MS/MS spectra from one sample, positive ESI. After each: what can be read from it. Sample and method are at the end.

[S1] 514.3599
447.295 100 C23H43O8+ (CH9NO2 lost), 131.075 15, 259.183 12, 287.180 4, 103.081 4, 112.117 3, 146.101 2, 389.255 2, 260.187 2
What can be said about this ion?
Tentative composition C24H52NO10+. This scan alone may not settle the call. Confidence 0.73. Observed at 311 s.
Possible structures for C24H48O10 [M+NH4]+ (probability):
- CC(O)COC(C)COC(C)COC(C)COC(C)COC(C)COC(C)COC(C)C(=O)O (in silico) 0.12
- other 0.88

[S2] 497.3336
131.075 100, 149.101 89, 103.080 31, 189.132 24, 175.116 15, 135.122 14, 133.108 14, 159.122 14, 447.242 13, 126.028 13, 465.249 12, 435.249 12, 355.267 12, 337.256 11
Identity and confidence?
Tentative composition C24H49O10+. Another ion of the same compound would help confirm this. Some main peaks are unassigned, so the spectrum may be mixed. Observed at 312 s.

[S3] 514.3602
447.295 100 C23H43O8+ (CH9NO2 lost), 131.075 22, 259.183 9, 370.244 5 C16H36NO8+ (C8H16O2 lost), 103.080 4, 413.268 3, 112.117 3, 287.178 3, 512.272 3, 445.280 3, 162.117 2, 465.251 2
Which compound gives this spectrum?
Tentative composition C24H52NO10+. This scan alone may not settle the call. Confidence 0.75. Observed at 312 s.

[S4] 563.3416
563.342 100 C27H51N2O8S+ precursor, 491.322 20 C24H47N2O6S+ (C3H4O2 lost), 561.337 6, 505.336 4 C25H49N2O6S+ (C2H2O2 lost), 492.323 4, 407.111 4, 485.263 3 C25H41O7S+ (C2H10N2O lost), 148.009 2, 429.230 2, 126.026 2, 408.111 2, 506.342 2, 406.101 2, 440.340 1 C25H46NO5+ (C2H5NO3S lost)
What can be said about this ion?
Tentative composition C27H51N2O8S+. This scan alone may not settle the call. Confidence 0.56. Observed at 314 s.
Possible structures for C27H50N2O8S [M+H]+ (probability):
- C[N+](C)(C)CC(CC(=O)[O-])OC(=O)CCCCCCCC=CCCCCCCCC(=O)NCCS(=O)(=O)O (in silico) 0.10
- other 0.90

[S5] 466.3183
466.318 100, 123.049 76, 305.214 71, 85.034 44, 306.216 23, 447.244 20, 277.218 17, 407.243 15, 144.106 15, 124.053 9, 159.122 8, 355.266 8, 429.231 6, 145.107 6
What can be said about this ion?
Ion formula C26H44NO6+; adduct and structure open. Observed at 315 s.

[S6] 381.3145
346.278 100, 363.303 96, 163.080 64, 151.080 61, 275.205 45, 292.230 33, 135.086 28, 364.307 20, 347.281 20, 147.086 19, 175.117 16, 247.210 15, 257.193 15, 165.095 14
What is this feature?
Tentative composition C22H41N2O3+. This scan alone may not settle the call. Some main peaks are unassigned, so the spectrum may be mixed. Observed at 318 s.

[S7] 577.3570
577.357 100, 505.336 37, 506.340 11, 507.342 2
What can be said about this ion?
C27H54NaO11+; most likely C27H54O11 as [M+Na]+. No structure assigned. Likely class: Organooxygen compounds. Another ion of the same compound would help confirm this. Confidence 0.88. Observed at 326 s.

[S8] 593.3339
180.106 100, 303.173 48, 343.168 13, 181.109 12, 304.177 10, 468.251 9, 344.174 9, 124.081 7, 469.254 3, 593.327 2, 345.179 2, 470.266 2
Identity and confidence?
Ion formula C33H45N4O6+; adduct and structure open. Observed at 328 s.

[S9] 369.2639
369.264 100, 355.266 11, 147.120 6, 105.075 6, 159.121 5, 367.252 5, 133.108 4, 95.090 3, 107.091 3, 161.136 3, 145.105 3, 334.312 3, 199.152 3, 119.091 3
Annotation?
Tentative composition C21H37O5+. Observed at 330 s.

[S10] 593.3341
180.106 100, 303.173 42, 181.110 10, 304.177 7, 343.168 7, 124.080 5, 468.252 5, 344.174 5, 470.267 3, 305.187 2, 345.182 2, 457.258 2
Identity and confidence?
Ion formula C33H45N4O6+; adduct and structure open. Observed at 333 s.

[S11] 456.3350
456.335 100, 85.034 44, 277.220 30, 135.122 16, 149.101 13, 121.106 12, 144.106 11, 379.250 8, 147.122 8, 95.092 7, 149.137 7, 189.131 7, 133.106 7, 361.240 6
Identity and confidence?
Tentative composition C25H46NO6+. Observed at 336 s.

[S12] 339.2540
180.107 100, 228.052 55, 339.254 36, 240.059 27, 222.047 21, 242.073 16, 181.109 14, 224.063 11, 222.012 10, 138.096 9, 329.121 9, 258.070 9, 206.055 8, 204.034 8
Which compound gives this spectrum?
Tentative composition C18H36NaO4+. Another ion of the same compound would help confirm this. Some main peaks are unassigned, so the spectrum may be mixed. Observed at 337 s.

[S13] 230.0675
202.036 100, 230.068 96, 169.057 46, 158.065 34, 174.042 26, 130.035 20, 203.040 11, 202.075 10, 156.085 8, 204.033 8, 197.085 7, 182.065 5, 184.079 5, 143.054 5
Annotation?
Formula candidates: C10H16NOS2+ 0.74. Top candidate: [M+H]+ of C10H15NOS2. Under C10H16NOS2+: fragments: 202.075 C9H16NS2+, 202.036 C8H12NOS2+, 184.079 C9H14NOS+, 182.065 C9H12NOS+, 174.042 C7H12NS2+, 158.065 C7H12NOS+, 156.085 C8H14NS+, 143.054 C7H11OS+. Precursor loses C2H4 to 202.036. Observed at 338 s.

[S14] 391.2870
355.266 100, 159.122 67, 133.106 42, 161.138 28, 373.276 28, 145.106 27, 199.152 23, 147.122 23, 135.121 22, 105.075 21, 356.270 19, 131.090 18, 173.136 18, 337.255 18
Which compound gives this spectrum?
Ion formula C24H39O4+; adduct and structure open. This scan alone may not settle the call. Some main peaks are unassigned, so the spectrum may be mixed. Observed at 340 s.

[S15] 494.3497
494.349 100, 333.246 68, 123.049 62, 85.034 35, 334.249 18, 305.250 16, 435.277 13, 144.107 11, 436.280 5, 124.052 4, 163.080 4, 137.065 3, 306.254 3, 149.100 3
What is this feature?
Tentative composition C28H48NO6+. This scan alone may not settle the call. Observed at 341 s.

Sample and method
Sample origin: Mus musculus
Instrument: impact
Health: healthy
Time: day 35 post-infection
Extract: 50% methanol
Material: feces
Treatment: uninfected control
Infection phase: post
Method: LC-MS C18 positive ESI, maXis Impact
Latitude and longitude as deposited: 32.84 N, 117.26 W
Tags: Chagas, fecal, Trypanosoma cruzi
